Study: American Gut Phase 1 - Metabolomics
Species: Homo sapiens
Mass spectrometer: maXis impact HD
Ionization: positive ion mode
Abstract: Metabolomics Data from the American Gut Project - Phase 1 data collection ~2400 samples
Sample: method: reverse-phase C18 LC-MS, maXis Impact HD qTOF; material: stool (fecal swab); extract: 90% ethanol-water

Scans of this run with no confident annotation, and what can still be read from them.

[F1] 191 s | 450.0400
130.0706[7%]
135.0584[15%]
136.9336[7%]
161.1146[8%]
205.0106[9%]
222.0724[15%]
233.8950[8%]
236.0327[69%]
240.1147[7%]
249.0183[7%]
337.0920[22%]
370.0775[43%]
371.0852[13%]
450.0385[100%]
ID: Ion C16H15F3N3O5S2+, likely [M+H]+ of C16H14F3N3O5S2; structure open. Likely class: Benzimidazoles.
Peak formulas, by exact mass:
  135.0584 = C4H11N2OS+
  370.0775 = C16H13F3N2O5+•
  371.0852 = C16H14F3N2O5+ (loss of HNS2)
  450.0385 = C16H15F3N3O5S2+ precursor
Candidates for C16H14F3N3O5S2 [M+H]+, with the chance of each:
  Cc1c(OCC(F)(F)F)ccnc1CSc1nc2c(OS(=O)(=O)O)cccc2[nH]1 0.38
  Cc1c(OCC(F)(F)F)ccnc1CSc1nc2ccc(OS(=O)(=O)O)cc2[nH]1 0.19
  not listed 0.43

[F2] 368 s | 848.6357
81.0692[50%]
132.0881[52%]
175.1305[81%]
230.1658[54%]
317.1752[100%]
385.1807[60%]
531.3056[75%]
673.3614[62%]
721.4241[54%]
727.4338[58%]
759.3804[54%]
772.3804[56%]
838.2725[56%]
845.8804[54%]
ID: Best ion formula, uncertain: C42H90NO15+. This ion alone may not settle the call. Some main peaks are unassigned, so the spectrum may be mixed.

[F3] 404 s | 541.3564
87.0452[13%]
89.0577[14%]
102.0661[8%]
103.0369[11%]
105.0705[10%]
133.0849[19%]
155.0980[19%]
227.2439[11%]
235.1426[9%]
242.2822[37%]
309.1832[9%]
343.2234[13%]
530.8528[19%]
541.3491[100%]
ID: By mass alone: 105.0705 C8H9+. Formula: undetermined. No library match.

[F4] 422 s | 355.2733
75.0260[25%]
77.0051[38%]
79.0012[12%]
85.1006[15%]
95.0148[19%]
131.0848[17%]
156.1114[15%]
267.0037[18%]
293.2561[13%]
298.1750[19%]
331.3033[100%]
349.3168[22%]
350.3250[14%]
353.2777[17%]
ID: By mass alone: 131.0848 C10H11+, 85.1006 C6H13+. Formula: undetermined. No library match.

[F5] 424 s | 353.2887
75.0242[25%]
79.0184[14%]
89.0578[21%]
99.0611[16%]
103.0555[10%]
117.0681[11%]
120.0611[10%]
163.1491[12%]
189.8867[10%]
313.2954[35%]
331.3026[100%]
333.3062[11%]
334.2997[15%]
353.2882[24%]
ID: By mass alone: 79.0184 C5H3O+. Formula: undetermined. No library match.
